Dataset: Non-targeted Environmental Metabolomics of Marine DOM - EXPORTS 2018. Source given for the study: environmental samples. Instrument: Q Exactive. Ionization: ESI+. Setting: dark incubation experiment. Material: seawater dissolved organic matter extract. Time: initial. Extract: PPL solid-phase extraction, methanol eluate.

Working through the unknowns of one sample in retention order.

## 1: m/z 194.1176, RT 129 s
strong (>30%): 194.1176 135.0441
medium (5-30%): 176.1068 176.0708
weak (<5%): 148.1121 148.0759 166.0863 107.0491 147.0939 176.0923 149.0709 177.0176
Ion C11H16NO2+, likely [M+H]+ of C11H15NO2; structure open.
Ranked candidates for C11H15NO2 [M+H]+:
  2-phenyl-2-(propylamino)acetic acid, CCCNC(C(=O)O)c1ccccc1 14%
  2-phenyl-2-(trimethylazaniumyl)acetate, C[N+](C)(C)C(C(=O)[O-])c1ccccc1 7%
  other 79%
Assigned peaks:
  107.0491 = C7H7O+ (loss of C4H9NO)
  135.0441 = C8H7O2+ (loss of C3H9N)
  148.0759 = C9H10NO+ (loss of C2H6O)
  148.1121 = C10H14N+ (loss of CH2O2)
  166.0863 = C9H12NO2+ (loss of C2H4)
  176.1068 = C11H14NO+ (loss of H2O)
  194.1176 = C11H16NO2+ (precursor)

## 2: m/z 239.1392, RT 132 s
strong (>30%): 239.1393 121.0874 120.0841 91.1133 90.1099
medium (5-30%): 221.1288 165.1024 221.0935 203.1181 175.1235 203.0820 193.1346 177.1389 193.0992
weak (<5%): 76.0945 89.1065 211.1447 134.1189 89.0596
Best ion formula, uncertain: C12H19N2O3+.

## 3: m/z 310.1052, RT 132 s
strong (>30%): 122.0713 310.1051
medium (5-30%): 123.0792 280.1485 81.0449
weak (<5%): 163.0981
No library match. Formula: undetermined. Small ions: 122.0713 C6H8N3+, 81.0449 C4H5N2+.

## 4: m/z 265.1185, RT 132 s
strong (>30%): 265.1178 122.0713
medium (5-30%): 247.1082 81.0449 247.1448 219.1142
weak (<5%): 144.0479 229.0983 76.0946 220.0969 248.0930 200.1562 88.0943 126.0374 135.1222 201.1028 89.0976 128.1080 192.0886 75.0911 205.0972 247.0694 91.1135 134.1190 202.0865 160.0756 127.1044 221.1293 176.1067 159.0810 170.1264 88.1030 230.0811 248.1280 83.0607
Best ion formula, uncertain: C13H17N2O4+.

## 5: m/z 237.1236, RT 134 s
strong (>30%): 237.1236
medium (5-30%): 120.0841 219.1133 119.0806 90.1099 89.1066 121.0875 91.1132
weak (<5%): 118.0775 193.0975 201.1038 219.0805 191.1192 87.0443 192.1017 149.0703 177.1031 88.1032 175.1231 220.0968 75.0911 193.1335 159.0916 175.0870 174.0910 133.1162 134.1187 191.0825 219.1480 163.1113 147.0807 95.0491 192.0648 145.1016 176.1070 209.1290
Best ion formula, uncertain: C12H17N2O3+. A better scan would help confirm this.

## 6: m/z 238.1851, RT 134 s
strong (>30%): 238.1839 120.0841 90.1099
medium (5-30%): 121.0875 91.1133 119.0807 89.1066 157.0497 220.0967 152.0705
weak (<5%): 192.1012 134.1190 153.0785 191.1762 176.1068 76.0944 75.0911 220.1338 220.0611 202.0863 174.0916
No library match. Formula: undetermined.

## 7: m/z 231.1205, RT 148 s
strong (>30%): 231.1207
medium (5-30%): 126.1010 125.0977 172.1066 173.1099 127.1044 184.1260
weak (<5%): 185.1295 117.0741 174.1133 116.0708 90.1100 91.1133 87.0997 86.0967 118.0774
The ion is C9H20NaO5+. This ion alone may not settle the call.

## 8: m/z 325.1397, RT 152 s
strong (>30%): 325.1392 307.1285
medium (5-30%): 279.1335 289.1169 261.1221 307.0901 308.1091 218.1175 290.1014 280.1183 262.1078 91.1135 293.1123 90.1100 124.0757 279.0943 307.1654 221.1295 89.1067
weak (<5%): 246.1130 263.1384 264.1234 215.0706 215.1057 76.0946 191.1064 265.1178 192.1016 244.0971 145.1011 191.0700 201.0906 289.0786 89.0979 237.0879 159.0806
Ion C15H21N2O6+, likely [M+H]+ of C15H20N2O6; structure open.
Assigned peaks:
  89.1067 = C4H13N2+
  124.0757 = C7H10NO+
  145.1011 = C11H13+ (loss of C4H8N2O6)
  159.0806 = C11H11O+ (loss of C4H10N2O5)
  191.0700 = C11H11O3+ (loss of C4H10N2O3)
  191.1064 = C12H15O2+ (loss of C3H6N2O4)
  192.1016 = C11H14NO2+ (loss of C4H7NO4)
  201.0906 = C13H13O2+ (loss of C2H8N2O4)
  215.0706 = C13H11O3+ (loss of C2H10N2O3)
  218.1175 = C13H16NO2+ (loss of C2H5NO4)
  221.1295 = C12H17N2O2+ (loss of C3H4O4)
  237.0879 = C11H13N2O4+ (loss of C4H8O2)
  244.0971 = C14H14NO3+ (loss of CH7NO3)
  246.1130 = C14H16NO3+ (loss of CH5NO3)
  262.1078 = C14H16NO4+ (loss of CH5NO2)
  263.1384 = C14H19N2O3+ (loss of CH2O3)
  264.1234 = C14H18NO4+ (loss of CH3NO2)
  265.1178 = C13H17N2O4+ (loss of C2H4O2)
  279.1335 = C14H19N2O4+ (loss of CH2O2)
  280.1183 = C14H18NO5+ (loss of CH3NO)
  307.1285 = C15H19N2O5+ (loss of H2O)
  325.1392 = C15H21N2O6+ (precursor)

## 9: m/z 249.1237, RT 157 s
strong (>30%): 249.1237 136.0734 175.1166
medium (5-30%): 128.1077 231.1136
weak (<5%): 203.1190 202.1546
Best ion formula, uncertain: C13H17N2O3+. A better scan would help confirm this.

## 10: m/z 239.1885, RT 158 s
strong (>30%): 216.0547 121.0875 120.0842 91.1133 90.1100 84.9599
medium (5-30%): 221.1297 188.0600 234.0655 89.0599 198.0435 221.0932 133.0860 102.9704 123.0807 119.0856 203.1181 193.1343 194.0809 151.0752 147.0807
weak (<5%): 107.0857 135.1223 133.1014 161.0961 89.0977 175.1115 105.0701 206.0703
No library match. Formula: undetermined.

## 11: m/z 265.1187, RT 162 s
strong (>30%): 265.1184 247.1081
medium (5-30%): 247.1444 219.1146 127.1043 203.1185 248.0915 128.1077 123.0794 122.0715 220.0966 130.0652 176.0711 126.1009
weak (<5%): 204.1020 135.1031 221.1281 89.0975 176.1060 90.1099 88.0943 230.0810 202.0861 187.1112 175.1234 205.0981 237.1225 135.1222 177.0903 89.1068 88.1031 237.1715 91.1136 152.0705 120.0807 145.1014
Best ion formula, uncertain: C13H17N2O4+.
Ranked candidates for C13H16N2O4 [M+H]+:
  COc1ccc(C2=NNC(=O)CC2CO)cc1OC 11%
  other 89%
Assigned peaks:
  120.0807 = C8H10N+ (loss of C5H7NO4)
  128.1077 = C7H14NO+ (loss of C6H3NO3)
  130.0652 = C9H8N+ (loss of C4H9NO4)
  145.1014 = C11H13+ (loss of C2H4N2O4)
  152.0705 = C8H10NO2+ (loss of C5H7NO2)
  175.1234 = C11H15N2+ (loss of C2H2O4)
  176.0711 = C10H10NO2+ (loss of C3H7NO2)
  177.0903 = C11H13O2+ (loss of C2H4N2O2)
  202.0861 = C12H12NO2+ (loss of CH5NO2)
  203.1185 = C12H15N2O+ (loss of CH2O3)
  204.1020 = C12H14NO2+ (loss of CH3NO2)
  205.0981 = C11H13N2O2+ (loss of C2H4O2)
  220.0966 = C12H14NO3+ (loss of CH3NO)
  221.1281 = C12H17N2O2+ (loss of CO2)
  230.0810 = C13H12NO3+ (loss of H2O + NH3)
  237.1225 = C12H17N2O3+ (loss of CO)
  247.1081 = C13H15N2O3+ (loss of H2O)
  248.0915 = C13H14NO4+ (loss of NH3)
  265.1184 = C13H17N2O4+ (precursor)

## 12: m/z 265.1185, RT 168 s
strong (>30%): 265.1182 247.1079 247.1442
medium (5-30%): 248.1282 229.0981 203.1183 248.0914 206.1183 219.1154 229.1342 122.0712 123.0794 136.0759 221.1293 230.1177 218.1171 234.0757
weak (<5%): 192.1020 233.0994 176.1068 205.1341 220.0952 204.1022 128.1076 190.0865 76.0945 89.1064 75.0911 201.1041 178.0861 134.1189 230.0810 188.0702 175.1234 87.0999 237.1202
Best ion formula, uncertain: C13H17N2O4+.
Assigned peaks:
  75.0911 = C3H11N2+ (loss of C10H6O4)
  128.1076 = C7H14NO+ (loss of C6H3NO3)
  136.0759 = C8H10NO+ (loss of C5H7NO3)
  175.1234 = C11H15N2+ (loss of C2H2O4)
  176.1068 = C11H14NO+ (loss of C2H3NO3)
  178.0861 = C10H12NO2+ (loss of C3H5NO2)
  188.0702 = C11H10NO2+ (loss of C2H7NO2)
  190.0865 = C11H12NO2+ (loss of C2H5NO2)
  192.1020 = C11H14NO2+ (loss of C2H3NO2)
  203.1183 = C12H15N2O+ (loss of CH2O3)
  204.1022 = C12H14NO2+ (loss of CH3NO2)
  206.1183 = C12H16NO2+ (loss of CHNO2)
  221.1293 = C12H17N2O2+ (loss of CO2)
  229.0981 = C13H13N2O2+ (loss of 2 H2O)
  230.0810 = C13H12NO3+ (loss of H2O + NH3)
  234.0757 = C12H12NO4+ (loss of CH5N)
  247.1079 = C13H15N2O3+ (loss of H2O)
  248.0914 = C13H14NO4+ (loss of NH3)
  265.1182 = C13H17N2O4+ (precursor)

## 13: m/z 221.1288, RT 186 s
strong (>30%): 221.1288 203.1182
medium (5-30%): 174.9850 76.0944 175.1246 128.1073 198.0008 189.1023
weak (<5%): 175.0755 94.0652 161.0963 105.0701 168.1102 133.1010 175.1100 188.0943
Ion C12H17N2O2+, likely [M+H]+ of C12H16N2O2; structure open. A better scan would help confirm this.
Assigned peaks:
  94.0652 = C6H8N+ (loss of C6H9NO2)
  105.0701 = C8H9+ (loss of C4H8N2O2)
  128.1073 = C7H14NO+ (loss of C5H3NO)
  133.1010 = C10H13+ (loss of C2H4N2O2)
  161.0963 = C11H13O+ (loss of CH4N2O)
  175.0755 = C11H11O2+ (loss of CH6N2)
  189.1023 = C11H13N2O+ (loss of CH4O)
  203.1182 = C12H15N2O+ (loss of H2O)
  221.1288 = C12H17N2O2+ (precursor)

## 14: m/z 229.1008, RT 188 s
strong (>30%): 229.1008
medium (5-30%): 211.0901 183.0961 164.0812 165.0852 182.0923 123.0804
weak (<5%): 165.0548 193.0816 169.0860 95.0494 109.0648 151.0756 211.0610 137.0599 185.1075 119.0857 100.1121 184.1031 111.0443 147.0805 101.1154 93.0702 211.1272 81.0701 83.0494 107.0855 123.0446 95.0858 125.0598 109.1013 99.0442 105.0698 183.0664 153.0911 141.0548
Ion C10H17N2O2S+, likely [M+H]+ of C10H16N2O2S; structure open. A better scan would help confirm this.
Assigned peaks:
  81.0701 = C6H9+ (loss of C4H8N2O2S)
  83.0494 = C5H7O+ (loss of C5H10N2OS)
  93.0702 = C7H9+ (loss of C3H8N2O2S)
  95.0494 = C6H7O+ (loss of C4H10N2OS)
  95.0858 = C7H11+ (loss of C3H6N2O2S)
  99.0442 = C5H7O2+ (loss of C5H10N2S)
  100.1121 = C6H14N+ (loss of C4H3NO2S)
  105.0698 = C8H9+ (loss of C2H8N2O2S)
  107.0855 = C8H11+ (loss of C2H6N2O2S)
  109.0648 = C7H9O+ (loss of C3H8N2OS)
  109.1013 = C8H13+ (loss of C2H4N2O2S)
  111.0443 = C6H7O2+ (loss of C4H10N2S)
  119.0857 = C9H11+ (loss of CH6N2O2S)
  123.0446 = C7H7O2+ (loss of C3H10N2S)
  123.0804 = C8H11O+ (loss of C2H6N2OS)
  125.0598 = C7H9O2+ (loss of C3H8N2S)
  137.0599 = C8H9O2+ (loss of C2H8N2S)
  147.0805 = C10H11O+ (loss of H6N2OS)
  151.0756 = C9H11O2+ (loss of CH6N2S)
  153.0911 = C9H13O2+ (loss of CH4N2S)
  183.0961 = C9H15N2S+ (loss of CH2O2)
  211.0901 = C10H15N2OS+ (loss of H2O)
  229.1008 = C10H17N2O2S+ (precursor)

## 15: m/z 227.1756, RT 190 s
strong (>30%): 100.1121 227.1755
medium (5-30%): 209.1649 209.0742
Ion C12H23N2O2+, likely [M+H]+ of C12H22N2O2; structure open.
Ranked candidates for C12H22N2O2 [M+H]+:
  1,8-diazacyclotetradecane-2,7-dione, O=C1CCCCC(=O)NCCCCCCN1 47%
  other 53%
Assigned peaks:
  100.1121 = C6H14N+ (loss of C6H9NO2)
  209.1649 = C12H21N2O+ (loss of H2O)
  227.1755 = C12H23N2O2+ (precursor)
